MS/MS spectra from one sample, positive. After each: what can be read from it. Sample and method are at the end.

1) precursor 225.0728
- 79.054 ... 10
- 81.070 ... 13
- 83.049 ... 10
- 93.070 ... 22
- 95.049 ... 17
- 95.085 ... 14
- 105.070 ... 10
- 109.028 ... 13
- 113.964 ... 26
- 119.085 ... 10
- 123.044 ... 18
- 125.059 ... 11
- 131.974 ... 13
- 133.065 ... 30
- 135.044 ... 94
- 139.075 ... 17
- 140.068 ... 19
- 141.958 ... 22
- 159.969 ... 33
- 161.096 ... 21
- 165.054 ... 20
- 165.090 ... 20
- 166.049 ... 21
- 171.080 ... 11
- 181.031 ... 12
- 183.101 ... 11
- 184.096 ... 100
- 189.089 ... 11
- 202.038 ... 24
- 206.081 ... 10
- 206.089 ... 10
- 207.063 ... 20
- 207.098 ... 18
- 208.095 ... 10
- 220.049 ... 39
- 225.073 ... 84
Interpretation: Mass differences fit H2O to 207.063. Ion formula C9H14NaO5+; adduct and structure open. This ion alone may not settle the call. RT 0.8 min.

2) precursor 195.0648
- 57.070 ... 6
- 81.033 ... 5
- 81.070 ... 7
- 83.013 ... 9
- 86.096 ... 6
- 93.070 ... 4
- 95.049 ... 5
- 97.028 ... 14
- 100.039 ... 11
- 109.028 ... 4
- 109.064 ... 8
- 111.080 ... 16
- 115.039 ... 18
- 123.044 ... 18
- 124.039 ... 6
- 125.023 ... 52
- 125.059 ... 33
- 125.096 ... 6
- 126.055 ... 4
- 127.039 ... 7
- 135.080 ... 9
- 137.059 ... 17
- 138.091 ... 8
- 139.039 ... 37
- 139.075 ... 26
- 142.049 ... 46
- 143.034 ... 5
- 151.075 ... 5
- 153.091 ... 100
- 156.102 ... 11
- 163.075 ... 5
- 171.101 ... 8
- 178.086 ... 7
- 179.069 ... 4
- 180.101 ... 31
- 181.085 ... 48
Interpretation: Peaks explained: 139.039 C7H7O3+, 125.023 C6H5O3+. Likely formula C10H10O4 ([M+H]+, ion C10H11O4+). Some main peaks are unassigned, so the spectrum may be mixed. RT 0.8 min.

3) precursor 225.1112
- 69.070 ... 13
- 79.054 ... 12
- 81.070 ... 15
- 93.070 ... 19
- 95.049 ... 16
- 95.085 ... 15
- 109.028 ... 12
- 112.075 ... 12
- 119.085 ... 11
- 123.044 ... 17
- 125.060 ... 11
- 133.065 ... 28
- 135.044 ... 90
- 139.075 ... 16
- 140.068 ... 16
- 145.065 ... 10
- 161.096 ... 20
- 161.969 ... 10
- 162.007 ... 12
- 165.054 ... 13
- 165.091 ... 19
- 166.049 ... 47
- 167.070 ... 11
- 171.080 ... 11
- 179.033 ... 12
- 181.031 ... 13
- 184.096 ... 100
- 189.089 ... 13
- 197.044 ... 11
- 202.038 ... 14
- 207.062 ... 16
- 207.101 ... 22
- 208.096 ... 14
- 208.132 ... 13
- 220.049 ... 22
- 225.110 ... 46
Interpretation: Mass differences fit H2O to 207.101, C2H4O2 to 165.091, CH2O2 + H2O to 161.096, C5H8O4 to 93.070. Main product ions: 207.101 C12H15O3+, 161.096 C11H13O+, 135.044 C8H7O2+, 133.065 C9H9O+. Likely formula C12H16O4 ([M+H]+, ion C12H17O4+). Estimated probability 0.96. RT 0.8 min.

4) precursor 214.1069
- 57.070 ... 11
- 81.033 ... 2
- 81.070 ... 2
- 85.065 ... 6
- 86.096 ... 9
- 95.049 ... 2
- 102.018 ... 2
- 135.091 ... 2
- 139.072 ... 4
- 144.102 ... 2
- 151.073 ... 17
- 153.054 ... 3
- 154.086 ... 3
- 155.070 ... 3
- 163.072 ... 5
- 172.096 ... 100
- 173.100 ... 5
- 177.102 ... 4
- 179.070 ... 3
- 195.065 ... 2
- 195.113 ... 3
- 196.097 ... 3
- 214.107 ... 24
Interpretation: Mass differences fit C2H2O to 172.096. Peaks explained: 172.096 C8H14NO3+, 86.096 C5H12N+, 57.070 C4H9+. Likely formula C10H15NO4 ([M+H]+, ion C10H16NO4+). Estimated probability 0.84. RT 0.8 min.

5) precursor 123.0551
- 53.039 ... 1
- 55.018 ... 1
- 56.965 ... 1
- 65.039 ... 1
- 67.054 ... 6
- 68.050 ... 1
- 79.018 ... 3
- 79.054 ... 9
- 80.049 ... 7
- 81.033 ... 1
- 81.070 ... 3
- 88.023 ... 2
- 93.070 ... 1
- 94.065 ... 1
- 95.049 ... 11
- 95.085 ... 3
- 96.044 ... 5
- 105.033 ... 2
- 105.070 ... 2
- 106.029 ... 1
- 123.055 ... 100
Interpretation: Mass differences fit HCN to 96.044, HNCO to 80.049. Fragments: 106.029 C6H4NO+, 96.044 C5H6NO+, 80.049 C5H6N+, 79.018 C5H3O+, 67.054 C5H7+, 55.018 C3H3O+. Ion formula C6H7N2O+; adduct and structure open. RT 0.8 min.

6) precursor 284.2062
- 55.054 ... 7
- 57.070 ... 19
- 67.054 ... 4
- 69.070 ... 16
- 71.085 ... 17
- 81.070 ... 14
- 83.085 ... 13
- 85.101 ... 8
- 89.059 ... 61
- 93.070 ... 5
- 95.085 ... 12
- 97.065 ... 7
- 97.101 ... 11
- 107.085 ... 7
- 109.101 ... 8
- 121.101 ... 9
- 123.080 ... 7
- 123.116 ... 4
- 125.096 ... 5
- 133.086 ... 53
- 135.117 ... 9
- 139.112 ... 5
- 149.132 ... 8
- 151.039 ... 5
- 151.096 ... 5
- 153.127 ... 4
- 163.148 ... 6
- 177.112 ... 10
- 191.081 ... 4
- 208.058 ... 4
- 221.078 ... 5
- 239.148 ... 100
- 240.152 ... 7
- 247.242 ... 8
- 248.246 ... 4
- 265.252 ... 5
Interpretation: Mass differences fit C2H7N to 239.148. Main product ions: 239.148 C10H23O6+, 89.059 C4H9O2+. Likely formula C12H26O6 ([M+NH4]+, ion C12H30NO6+). Estimated probability 0.86. RT 0.8 min.
Candidates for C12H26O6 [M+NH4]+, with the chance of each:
- 11% 3,6,9,12,15-Pentaoxaheptadecan-1-ol, CCOCCOCCOCCOCCOCCO
- 89% not listed

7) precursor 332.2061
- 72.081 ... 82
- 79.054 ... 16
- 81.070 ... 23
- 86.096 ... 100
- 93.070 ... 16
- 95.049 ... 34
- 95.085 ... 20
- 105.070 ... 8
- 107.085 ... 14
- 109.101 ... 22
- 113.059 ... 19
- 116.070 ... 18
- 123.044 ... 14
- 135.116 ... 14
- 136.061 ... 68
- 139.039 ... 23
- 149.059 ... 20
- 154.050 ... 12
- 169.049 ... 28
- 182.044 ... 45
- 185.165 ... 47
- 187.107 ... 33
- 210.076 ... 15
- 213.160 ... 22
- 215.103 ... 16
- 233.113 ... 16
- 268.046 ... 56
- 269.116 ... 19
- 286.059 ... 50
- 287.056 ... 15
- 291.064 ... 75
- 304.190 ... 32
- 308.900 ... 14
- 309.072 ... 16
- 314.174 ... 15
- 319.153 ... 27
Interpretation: Best ion formula, uncertain: C16H30NO6+. A better scan would help confirm this. RT 0.9 min.

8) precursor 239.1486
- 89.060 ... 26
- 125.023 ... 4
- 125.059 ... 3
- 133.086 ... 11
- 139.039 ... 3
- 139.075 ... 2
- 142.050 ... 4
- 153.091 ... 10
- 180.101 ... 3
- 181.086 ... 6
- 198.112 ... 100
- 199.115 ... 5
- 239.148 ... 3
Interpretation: Assigned ions: 153.091 C9H13O2+, 133.086 C6H13O3+, 89.060 C4H9O2+. Best ion formula, uncertain: C10H23O6+. Some main peaks are unassigned, so the spectrum may be mixed. RT 0.9 min.

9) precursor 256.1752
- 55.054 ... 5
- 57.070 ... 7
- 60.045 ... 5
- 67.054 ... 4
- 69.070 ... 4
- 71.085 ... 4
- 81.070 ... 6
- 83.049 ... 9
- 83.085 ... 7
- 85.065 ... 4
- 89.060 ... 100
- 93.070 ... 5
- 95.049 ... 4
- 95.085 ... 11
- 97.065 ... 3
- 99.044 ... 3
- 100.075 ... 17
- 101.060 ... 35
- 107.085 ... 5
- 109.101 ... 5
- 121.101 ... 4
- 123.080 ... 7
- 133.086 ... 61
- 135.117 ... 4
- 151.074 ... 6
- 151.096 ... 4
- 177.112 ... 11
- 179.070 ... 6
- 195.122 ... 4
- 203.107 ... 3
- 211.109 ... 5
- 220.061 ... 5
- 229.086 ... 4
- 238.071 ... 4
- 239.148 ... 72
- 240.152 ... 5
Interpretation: Mass differences fit NH3 to 239.148. Fragments: 239.148 C10H23O6+, 133.086 C6H13O3+, 101.060 C5H9O2+, 89.060 C4H9O2+. Tentatively pentaethylene glycol, OCCOCCOCCOCCOCCO (C10H22O6, [M+NH4]+). Estimated probability 0.61. RT 0.9 min.
Candidates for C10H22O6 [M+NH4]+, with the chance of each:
- 61% pentaethylene glycol, OCCOCCOCCOCCOCCO
- 39% not listed

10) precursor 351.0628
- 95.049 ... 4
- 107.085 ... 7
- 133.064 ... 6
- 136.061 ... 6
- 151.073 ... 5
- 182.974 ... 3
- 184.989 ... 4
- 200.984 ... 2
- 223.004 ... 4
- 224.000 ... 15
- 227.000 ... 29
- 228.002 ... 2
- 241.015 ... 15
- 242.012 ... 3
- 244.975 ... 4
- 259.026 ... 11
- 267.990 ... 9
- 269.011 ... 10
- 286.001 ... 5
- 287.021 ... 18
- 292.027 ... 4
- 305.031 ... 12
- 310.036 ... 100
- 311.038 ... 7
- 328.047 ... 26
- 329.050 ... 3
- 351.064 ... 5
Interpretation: Likely iron adduct ion: FeC14H19N2O5+. Estimated probability 0.74. RT 0.9 min.

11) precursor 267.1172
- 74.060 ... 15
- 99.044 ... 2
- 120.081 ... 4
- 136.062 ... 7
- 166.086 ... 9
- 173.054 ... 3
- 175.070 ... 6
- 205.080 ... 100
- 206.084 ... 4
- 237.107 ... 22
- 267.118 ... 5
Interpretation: Mass differences fit CH2O to 237.107. Fragment formulas: 237.107 C7H14N6NaO2+, 205.080 C6H10N6NaO+, 136.062 C5H6N5+, 74.060 C3H8NO+. Likely formula C8H16N6O3 ([M+Na]+, ion C8H16N6NaO3+). Estimated probability 0.77. RT 0.9 min.
Candidates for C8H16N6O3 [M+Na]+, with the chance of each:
- 47% COCN(COC)c1nc(N)nc(NCO)n1
- 10% COCNc1nc(NCO)nc(NCOC)n1
- 5% COCNc1nc(N)nc(N(CO)COC)n1
- 38% not listed

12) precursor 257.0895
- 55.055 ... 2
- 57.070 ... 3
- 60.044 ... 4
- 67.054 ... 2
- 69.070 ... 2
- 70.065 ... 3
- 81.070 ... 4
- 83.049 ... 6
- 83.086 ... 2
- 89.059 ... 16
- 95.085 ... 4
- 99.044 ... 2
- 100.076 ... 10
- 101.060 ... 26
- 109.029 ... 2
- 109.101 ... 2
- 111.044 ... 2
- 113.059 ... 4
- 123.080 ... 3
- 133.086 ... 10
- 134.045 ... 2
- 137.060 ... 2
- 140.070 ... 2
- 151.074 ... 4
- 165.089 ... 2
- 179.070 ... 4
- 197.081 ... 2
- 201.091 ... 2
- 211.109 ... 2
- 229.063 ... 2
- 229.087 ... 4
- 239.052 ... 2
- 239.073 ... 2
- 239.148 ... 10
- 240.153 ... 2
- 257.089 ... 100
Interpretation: Best ion formula, uncertain: C12H14N2NaO3+. This ion alone may not settle the call. Estimated probability 0.64. RT 1.0 min.

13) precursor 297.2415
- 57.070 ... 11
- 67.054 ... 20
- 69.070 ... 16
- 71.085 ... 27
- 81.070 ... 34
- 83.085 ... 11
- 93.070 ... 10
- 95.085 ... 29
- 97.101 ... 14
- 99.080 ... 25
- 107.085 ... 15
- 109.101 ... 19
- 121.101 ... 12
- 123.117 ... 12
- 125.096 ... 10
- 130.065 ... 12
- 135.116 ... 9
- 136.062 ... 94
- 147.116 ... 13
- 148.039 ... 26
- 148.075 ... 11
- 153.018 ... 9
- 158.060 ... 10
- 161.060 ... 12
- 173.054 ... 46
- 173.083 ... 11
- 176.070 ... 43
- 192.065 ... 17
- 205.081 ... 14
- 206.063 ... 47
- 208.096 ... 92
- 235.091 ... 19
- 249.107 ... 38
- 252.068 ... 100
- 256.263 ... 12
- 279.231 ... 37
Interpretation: Mass differences fit H2O to 279.231. Main product ions: 279.231 C18H31O2+, 95.085 C7H11+, 81.070 C6H9+. Ion formula C18H33O3+; adduct and structure open. Some main peaks are unassigned, so the spectrum may be mixed. RT 1.0 min.

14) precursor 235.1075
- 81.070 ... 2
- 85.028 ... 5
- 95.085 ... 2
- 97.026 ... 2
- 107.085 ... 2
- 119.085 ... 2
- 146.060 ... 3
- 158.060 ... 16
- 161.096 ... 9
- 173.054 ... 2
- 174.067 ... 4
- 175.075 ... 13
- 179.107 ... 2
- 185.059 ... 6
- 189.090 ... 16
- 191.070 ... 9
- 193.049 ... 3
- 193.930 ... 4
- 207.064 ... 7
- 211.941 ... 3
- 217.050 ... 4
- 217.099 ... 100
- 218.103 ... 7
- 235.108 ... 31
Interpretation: Best ion formula, uncertain: C12H15N2O3+. A better scan would help confirm this. RT 1.0 min.

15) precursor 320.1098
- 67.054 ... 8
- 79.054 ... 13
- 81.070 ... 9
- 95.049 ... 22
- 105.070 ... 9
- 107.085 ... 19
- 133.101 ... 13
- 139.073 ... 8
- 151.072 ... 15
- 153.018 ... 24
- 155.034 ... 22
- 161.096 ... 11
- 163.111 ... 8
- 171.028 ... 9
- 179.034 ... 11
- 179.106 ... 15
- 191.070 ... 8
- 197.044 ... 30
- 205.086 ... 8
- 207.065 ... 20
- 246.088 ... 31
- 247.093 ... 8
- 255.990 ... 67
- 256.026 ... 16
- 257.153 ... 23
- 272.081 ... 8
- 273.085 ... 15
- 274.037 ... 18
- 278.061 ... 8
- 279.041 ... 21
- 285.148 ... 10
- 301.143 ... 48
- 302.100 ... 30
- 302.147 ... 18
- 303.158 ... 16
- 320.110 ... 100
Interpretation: Mass differences fit H2O to 302.100. Likely formula C14H19NO6 ([M+Na]+, ion C14H19NNaO6+). A better scan would help confirm this. Estimated probability 0.71. RT 1.0 min.

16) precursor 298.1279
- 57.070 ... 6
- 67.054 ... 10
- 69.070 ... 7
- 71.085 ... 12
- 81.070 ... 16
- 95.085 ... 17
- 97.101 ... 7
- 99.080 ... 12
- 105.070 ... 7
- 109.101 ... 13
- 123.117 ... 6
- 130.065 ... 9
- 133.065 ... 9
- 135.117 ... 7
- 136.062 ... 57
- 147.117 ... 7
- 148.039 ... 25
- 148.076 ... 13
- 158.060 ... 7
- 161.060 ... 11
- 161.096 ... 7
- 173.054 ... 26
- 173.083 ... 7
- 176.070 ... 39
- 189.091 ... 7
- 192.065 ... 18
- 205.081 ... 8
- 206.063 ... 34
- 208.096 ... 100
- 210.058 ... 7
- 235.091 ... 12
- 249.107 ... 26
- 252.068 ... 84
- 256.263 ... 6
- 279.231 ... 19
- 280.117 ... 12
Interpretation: Mass differences fit H2O to 280.117. Main product ions: 208.096 C11H14NO3+, 192.065 C10H10NO3+, 176.070 C10H10NO2+, 148.039 C8H6NO2+. Best ion formula, uncertain: C14H20NO6+. Estimated probability 0.77. RT 1.0 min.

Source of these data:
MS platform: Q Exactive
This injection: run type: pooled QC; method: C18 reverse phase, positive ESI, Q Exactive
Study: Chemical and Genetic Fungal Diversity
Keywords: LCMS, ALTERNARIA
